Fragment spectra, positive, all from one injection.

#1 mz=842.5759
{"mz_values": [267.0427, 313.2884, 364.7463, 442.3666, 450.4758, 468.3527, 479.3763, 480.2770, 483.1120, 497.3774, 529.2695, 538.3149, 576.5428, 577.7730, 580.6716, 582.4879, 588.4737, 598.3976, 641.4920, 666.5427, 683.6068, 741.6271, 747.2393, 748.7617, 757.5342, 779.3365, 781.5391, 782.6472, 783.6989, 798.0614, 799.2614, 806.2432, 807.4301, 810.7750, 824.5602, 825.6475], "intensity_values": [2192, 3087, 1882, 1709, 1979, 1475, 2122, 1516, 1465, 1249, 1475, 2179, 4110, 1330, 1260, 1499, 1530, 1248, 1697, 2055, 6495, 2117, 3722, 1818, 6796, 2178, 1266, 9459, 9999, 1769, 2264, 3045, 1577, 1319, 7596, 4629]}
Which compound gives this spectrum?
Best ion formula, uncertain: C50H76N5O6+. Another ion of the same compound would help confirm this. Eluted at 14.5 min.

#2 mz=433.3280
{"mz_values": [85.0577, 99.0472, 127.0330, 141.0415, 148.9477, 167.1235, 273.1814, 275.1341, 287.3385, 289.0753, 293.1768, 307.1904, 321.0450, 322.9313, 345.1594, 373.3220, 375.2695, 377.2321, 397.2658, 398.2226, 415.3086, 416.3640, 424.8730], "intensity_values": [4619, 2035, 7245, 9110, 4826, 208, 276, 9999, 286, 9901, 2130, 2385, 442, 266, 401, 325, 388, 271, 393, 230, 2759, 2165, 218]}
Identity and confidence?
Best ion formula, uncertain: C27H45O4+. This scan alone may not settle the call. Much of the strong signal is not assigned to this ion. Eluted at 15.2 min.

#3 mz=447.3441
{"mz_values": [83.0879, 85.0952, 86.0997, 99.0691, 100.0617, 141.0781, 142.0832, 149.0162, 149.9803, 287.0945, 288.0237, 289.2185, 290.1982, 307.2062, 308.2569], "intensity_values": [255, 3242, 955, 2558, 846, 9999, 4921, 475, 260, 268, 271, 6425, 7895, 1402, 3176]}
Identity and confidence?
Best ion formula, uncertain: C28H47O4+. This scan alone may not settle the call. Much of the strong signal is not assigned to this ion. Eluted at 15.2 min.

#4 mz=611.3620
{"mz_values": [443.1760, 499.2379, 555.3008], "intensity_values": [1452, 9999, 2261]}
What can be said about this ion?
Best ion formula, uncertain: C40H52O3P+. Likely class: Benzene and substituted derivatives. Estimated probability 0.66. Eluted at 15.6 min.
Ranked candidates for C40H51O3P [M+H]+: CC(C)(C)c1ccc(OP(Oc2ccc(-c3ccccc3)cc2)Oc2ccc(C(C)(C)C)cc2C(C)(C)C)c(C(C)(C)C)c1 (in silico), p=0.10; something else, p=0.90
Peak assignments: 443.1760: C28H28O3P+; 499.2379: C32H36O3P+; 555.3008: C36H44O3P+ loss of C4H8

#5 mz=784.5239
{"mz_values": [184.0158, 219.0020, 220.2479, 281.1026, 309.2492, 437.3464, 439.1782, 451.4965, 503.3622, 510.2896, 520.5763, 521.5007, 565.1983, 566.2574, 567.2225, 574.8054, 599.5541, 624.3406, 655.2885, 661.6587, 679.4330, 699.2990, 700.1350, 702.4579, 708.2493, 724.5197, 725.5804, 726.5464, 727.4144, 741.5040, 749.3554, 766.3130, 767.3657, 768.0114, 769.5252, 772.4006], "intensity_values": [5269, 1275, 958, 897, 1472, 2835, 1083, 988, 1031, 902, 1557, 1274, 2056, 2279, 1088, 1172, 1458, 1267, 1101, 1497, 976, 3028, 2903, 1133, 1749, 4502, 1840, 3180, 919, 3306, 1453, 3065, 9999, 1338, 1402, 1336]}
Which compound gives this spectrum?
Best ion formula, uncertain: C48H70N3O6+. Another ion of the same compound would help confirm this. Much of the strong signal is not assigned to this ion. Eluted at 14.2 min.

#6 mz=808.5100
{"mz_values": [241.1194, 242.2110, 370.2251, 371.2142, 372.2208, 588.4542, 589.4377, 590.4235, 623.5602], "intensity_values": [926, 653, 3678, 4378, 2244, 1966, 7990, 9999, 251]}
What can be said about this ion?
Best ion formula, uncertain: C48H69N3NaO6+. What was isolated is the M+2 isotope of that ion. Estimated probability 0.60. Eluted at 14.2 min.

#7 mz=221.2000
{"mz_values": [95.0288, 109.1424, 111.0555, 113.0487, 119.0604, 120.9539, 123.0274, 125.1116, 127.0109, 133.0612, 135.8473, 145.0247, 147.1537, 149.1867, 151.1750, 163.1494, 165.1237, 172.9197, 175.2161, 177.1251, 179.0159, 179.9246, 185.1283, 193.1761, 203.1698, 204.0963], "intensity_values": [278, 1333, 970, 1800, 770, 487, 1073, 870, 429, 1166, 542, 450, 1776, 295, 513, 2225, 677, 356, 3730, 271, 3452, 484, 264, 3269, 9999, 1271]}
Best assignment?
No confident formula. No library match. Eluted at 14.4 min.

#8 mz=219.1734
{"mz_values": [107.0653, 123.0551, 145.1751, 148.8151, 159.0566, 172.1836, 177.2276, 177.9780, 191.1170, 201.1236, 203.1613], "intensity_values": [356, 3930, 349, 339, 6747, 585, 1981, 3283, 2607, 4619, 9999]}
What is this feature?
Best ion formula, uncertain: C15H23O+. This scan alone may not settle the call. Much of the strong signal is not assigned to this ion. Eluted at 14.2 min.

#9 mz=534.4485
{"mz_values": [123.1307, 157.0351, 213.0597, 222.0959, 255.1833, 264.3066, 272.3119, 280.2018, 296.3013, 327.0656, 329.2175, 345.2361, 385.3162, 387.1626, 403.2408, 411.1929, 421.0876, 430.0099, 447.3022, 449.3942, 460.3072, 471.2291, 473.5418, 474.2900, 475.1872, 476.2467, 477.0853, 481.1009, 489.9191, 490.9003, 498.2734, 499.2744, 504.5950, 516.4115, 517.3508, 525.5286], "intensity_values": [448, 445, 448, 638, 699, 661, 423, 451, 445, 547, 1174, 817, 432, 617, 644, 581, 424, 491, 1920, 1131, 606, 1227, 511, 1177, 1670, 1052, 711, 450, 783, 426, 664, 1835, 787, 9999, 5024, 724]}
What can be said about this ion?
Best ion formula, uncertain: C33H60NO4+. Much of the strong signal is not assigned to this ion. Eluted at 15.3 min.

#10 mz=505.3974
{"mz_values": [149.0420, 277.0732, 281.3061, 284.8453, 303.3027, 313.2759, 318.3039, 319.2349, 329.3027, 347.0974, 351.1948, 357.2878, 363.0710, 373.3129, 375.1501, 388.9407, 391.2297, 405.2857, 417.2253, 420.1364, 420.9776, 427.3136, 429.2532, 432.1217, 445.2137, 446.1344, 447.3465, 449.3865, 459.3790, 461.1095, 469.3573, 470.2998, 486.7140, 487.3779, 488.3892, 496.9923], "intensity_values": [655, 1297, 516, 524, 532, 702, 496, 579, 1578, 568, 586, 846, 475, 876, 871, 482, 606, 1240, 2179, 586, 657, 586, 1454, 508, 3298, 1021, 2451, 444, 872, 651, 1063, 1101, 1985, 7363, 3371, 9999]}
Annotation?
Best ion formula, uncertain: C30H53N2O4+. This scan alone may not settle the call. Much of the strong signal is not assigned to this ion. Eluted at 14.9 min.

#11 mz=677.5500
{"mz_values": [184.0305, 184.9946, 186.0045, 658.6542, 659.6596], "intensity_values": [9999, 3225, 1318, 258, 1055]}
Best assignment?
Likely inorganic or metal-containing ion. This scan alone may not settle the call. Estimated probability 0.76. Eluted at 15.7 min.

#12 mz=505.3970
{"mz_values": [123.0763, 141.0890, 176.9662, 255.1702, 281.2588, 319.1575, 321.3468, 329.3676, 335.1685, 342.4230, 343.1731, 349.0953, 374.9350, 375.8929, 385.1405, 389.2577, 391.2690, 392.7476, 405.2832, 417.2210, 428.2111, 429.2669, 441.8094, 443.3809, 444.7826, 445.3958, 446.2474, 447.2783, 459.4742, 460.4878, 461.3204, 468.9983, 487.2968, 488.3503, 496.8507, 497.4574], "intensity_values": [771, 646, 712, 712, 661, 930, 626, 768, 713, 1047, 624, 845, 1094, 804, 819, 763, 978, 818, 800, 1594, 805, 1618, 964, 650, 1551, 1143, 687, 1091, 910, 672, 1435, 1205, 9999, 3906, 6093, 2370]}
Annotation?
Best ion formula, uncertain: C30H53N2O4+. This scan alone may not settle the call. Much of the strong signal is not assigned to this ion. Eluted at 15.2 min.

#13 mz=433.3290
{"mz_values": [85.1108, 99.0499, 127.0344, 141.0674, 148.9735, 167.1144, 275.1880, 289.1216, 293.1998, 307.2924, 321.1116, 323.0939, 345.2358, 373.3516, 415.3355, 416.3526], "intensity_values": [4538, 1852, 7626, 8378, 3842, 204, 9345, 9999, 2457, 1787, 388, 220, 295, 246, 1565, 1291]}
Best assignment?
Best ion formula, uncertain: C27H45O4+. This scan alone may not settle the call. Much of the strong signal is not assigned to this ion. Eluted at 14.8 min.

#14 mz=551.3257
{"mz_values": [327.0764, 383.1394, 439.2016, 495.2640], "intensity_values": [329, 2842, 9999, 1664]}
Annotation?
[M+H]+ of C34H47O4P; best candidate, uncertain: bis(2,4-ditert-butylphenyl) phenyl phosphate, CC(C)(C)c1ccc(OP(=O)(Oc2ccccc2)Oc2ccc(C(C)(C)C)cc2C(C)(C)C)c(C(C)(C)C)c1. Likely class: Organic phosphoric acids and derivatives. Estimated probability 0.55. Eluted at 14.9 min.
Ranked candidates for C34H47O4P [M+H]+: bis(2,4-ditert-butylphenyl) phenyl phosphate, CC(C)(C)c1ccc(OP(=O)(Oc2ccccc2)Oc2ccc(C(C)(C)C)cc2C(C)(C)C)c(C(C)(C)C)c1, p=0.55; something else, p=0.45
Peak assignments: 383.1394: C22H24O4P+; 439.2016: C26H32O4P+; 495.2640: C30H40O4P+ loss of C4H8

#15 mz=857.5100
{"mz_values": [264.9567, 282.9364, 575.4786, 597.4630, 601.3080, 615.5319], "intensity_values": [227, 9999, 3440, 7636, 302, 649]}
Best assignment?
Best ion formula, uncertain: C43H79NaO13P+. This scan alone may not settle the call. Estimated probability 0.87. Eluted at 14.9 min.

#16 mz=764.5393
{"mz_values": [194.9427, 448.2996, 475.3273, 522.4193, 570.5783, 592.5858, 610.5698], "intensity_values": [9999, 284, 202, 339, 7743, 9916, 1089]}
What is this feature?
Best ion formula, uncertain: C40H79NO10P+. This scan alone may not settle the call. Eluted at 15.5 min.

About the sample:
Organism: Homo sapiens
Mass spectrometer: LTQ Velos ETD
Study design: Plasma lipidomics (LC-MS/MS) and metabolomics of patients with undiagnosed diseases and their family members, compared with a reference population of healthy individuals. Runs include blanks and NIST plasma and pooled QC samples across batches.
Method: LC-MS/MS lipidomics, positive mode
Clinical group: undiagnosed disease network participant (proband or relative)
Material: blood plasma
Dataset: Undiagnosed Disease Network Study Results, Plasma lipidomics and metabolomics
